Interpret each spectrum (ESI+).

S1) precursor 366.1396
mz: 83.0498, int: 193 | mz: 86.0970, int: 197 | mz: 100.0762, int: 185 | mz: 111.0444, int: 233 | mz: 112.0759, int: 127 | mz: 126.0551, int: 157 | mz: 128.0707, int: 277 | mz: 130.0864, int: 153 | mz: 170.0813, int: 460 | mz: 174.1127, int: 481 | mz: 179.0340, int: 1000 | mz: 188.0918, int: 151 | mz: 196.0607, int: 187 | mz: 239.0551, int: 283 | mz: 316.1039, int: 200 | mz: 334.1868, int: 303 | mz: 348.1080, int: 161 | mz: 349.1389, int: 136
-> Best ion formula, uncertain: C14H24NO10+. (p = 0.66). Eluted at 2.3 min.

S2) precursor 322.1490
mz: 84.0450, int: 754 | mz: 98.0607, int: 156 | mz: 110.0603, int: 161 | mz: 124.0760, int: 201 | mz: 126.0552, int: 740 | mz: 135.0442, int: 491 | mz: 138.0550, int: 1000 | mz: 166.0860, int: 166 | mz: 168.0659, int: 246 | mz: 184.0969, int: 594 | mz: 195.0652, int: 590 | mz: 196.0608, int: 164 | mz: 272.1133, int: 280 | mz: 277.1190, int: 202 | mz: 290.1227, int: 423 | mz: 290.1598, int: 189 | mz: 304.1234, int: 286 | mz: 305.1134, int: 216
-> Neutral losses: CH4O to 290.1227. Assigned ions: 138.0550 C7H8NO2+, 84.0450 C4H6NO+. Likely formula C13H23NO8 ([M+H]+, ion C13H24NO8+). (p = 0.89). Eluted at 2.3 min.

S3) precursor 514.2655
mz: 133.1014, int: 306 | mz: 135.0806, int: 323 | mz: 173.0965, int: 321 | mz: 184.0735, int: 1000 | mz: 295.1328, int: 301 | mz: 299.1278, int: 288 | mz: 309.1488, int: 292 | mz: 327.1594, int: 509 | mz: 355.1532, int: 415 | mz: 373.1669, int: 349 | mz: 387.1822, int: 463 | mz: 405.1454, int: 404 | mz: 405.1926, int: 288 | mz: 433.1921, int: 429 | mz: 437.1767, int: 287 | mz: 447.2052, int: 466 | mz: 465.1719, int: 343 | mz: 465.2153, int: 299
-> Small ions: 135.0806 C9H11O+, 133.1014 C10H13+. Formula: undetermined. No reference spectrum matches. Eluted at 9.3 min.

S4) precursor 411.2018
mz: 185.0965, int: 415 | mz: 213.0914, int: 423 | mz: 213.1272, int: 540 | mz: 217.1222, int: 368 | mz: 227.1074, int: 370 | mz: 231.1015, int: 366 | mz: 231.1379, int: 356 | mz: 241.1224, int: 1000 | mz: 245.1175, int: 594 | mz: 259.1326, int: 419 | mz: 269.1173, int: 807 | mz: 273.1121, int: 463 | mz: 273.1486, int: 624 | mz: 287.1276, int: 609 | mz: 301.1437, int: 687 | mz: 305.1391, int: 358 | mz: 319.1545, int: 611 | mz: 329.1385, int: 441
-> Fragment formulas: 329.1385 C19H21O5+, 319.1545 C18H23O5+, 301.1437 C18H21O4+, 273.1486 C17H21O3+, 245.1175 C15H17O3+, 213.1272 C15H17O+. Likely formula C21H30O8 ([M+H]+, ion C21H31O8+). (p = 0.87). Eluted at 9.5 min.

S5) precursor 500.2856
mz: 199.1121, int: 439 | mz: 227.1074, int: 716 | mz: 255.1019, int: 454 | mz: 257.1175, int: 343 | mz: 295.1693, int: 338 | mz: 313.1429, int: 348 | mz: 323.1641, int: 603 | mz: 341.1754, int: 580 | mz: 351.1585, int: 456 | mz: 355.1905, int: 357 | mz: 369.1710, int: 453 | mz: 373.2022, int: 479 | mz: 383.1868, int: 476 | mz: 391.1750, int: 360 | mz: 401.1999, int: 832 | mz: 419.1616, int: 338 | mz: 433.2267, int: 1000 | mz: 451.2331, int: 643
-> Fragment formulas: 451.2331 C24H35O8+, 383.1868 C23H27O5+, 373.2022 C22H29O5+, 369.1710 C22H25O5+, 255.1019 C16H15O3+, 227.1074 C15H15O2+. Best ion formula, uncertain: C25H42NO9+. Eluted at 9.5 min.

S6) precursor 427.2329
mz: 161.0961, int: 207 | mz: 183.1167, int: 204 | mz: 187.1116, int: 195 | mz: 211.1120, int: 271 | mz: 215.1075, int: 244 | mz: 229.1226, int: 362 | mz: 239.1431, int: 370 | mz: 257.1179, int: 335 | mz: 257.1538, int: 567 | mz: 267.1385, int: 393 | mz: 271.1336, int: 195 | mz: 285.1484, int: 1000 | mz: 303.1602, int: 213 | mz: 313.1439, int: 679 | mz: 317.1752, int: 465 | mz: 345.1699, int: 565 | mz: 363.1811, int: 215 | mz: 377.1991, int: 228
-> Best ion formula, uncertain: C22H35O8+. (p = 0.75). Eluted at 9.7 min.

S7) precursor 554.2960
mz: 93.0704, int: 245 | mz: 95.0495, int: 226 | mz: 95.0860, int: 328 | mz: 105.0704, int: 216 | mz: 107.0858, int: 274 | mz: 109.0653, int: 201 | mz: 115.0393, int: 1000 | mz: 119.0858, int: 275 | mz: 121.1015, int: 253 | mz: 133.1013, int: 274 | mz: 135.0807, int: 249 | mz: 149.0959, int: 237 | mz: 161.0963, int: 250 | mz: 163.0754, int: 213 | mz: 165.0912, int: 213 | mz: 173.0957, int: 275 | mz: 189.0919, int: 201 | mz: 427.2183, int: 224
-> Best ion formula, uncertain: C28H44NO10+. (p = 0.74). Eluted at 9.7 min.

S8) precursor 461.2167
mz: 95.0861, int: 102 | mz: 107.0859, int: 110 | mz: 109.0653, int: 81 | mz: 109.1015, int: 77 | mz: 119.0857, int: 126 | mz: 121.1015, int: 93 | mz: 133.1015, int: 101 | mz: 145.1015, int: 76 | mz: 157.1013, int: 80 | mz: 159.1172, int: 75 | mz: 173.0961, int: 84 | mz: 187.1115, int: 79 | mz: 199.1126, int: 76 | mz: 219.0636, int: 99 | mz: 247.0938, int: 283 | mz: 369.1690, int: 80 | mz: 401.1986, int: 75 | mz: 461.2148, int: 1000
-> Small ions: 157.1013 C12H13+, 133.1015 C10H13+, 121.1015 C9H13+, 119.0857 C9H11+, 109.1015 C8H13+, 109.0653 C7H9O+, 107.0859 C8H11+, 95.0861 C7H11+. Formula: undetermined. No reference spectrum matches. Eluted at 9.8 min.

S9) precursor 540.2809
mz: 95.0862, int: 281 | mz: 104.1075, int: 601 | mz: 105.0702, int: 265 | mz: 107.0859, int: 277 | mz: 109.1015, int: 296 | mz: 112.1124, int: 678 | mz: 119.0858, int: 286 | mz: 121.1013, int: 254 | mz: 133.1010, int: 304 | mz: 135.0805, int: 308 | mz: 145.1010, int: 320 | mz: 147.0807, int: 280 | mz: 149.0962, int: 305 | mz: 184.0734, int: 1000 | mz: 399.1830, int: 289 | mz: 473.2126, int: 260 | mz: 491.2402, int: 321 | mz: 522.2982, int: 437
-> Small ions: 149.0962 C10H13O+, 145.1010 C11H13+, 135.0805 C9H11O+, 133.1010 C10H13+, 119.0858 C9H11+, 112.1124 C7H14N+, 109.1015 C8H13+, 104.1075 C5H14NO+. Formula: undetermined. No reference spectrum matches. Eluted at 9.8 min.

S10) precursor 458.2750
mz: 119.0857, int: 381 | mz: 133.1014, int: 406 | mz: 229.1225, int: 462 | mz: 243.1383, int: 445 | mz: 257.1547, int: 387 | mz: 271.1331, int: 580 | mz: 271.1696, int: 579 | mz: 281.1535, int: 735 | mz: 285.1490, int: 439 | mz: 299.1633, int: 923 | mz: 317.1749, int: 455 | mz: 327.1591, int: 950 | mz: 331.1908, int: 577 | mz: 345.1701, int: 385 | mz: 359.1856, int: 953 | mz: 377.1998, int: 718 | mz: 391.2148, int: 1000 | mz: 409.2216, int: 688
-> Best ion formula, uncertain: C23H40NO8+. (p = 0.57). Eluted at 9.9 min.

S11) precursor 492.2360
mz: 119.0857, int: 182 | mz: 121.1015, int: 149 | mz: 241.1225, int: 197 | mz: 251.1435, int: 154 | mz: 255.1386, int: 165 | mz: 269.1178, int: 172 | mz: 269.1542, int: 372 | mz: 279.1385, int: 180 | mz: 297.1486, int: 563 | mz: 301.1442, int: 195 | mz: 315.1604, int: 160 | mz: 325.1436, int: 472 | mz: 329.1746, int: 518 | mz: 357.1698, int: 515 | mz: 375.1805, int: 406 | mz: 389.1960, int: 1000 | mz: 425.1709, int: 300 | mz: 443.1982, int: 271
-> Small ions: 121.1015 C9H13+, 119.0857 C9H11+. Formula candidates: C22H39NO9P+ 0.26. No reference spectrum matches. Eluted at 10.0 min.

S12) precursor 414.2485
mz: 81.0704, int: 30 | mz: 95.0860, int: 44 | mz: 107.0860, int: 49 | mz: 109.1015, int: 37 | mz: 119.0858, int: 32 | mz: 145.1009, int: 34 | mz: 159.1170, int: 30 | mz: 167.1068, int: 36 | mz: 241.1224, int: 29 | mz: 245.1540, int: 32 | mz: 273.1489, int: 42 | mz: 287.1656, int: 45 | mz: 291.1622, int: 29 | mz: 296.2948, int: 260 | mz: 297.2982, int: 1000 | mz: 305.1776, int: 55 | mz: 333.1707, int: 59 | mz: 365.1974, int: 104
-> Best ion formula, uncertain: C21H36NO7+. This ion alone may not settle the call. Much of the strong signal is not assigned to this ion. Eluted at 10.3 min.

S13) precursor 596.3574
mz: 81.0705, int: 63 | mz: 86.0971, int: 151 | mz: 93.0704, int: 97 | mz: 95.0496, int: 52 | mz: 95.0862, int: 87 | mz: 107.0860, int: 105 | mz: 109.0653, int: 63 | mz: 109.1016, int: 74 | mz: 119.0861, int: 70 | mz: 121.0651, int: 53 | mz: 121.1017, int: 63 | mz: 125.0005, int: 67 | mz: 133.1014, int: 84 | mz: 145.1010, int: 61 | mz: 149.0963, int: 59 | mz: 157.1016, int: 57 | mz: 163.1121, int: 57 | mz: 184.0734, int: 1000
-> Probably PC 20:1;O2, C28H54NO10P, as [M+H]+. A better scan would help confirm this. (p = 0.71). Eluted at 10.3 min.

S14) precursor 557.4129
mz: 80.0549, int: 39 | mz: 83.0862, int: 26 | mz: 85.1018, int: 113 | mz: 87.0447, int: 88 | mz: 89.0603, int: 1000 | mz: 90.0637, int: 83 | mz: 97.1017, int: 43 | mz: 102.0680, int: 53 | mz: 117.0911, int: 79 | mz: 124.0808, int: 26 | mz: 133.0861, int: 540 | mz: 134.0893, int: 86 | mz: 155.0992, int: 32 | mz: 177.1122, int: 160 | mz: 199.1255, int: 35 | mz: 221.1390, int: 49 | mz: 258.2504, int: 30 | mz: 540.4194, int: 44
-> Small ions: 133.0861 C6H13O3+, 117.0911 C6H13O2+, 89.0603 C4H9O2+, 87.0447 C4H7O2+, 85.1018 C6H13+. Formula: undetermined. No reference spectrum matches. Eluted at 11.6 min.

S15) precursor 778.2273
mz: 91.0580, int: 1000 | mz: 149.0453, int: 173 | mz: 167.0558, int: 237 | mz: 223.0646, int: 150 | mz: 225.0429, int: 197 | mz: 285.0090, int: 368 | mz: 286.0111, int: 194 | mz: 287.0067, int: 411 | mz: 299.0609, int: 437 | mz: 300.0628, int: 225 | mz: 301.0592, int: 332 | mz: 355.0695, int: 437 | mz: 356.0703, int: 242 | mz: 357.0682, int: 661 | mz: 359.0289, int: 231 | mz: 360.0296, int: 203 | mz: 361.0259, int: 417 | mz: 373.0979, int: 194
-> Likely siloxane background ion. (p = 0.95). Eluted at 12.5 min.

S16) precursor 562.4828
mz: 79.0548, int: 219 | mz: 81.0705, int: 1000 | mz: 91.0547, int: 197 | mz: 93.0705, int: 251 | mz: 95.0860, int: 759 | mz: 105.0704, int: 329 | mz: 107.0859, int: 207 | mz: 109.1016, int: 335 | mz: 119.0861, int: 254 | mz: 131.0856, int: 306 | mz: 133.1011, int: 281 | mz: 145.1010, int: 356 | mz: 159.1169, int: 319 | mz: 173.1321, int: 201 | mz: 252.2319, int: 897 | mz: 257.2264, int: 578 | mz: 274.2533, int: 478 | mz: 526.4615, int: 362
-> Assigned ions: 252.2319 C16H30NO+, 95.0860 C7H11+, 81.0705 C6H9+. Tentatively the lipid Cer 35:4;O3 (C35H63NO4, [M+H]+). (p = 0.60). Eluted at 13.0 min.

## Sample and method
Source given for the study: environmental samples
MS platform: Q Exactive
Preparation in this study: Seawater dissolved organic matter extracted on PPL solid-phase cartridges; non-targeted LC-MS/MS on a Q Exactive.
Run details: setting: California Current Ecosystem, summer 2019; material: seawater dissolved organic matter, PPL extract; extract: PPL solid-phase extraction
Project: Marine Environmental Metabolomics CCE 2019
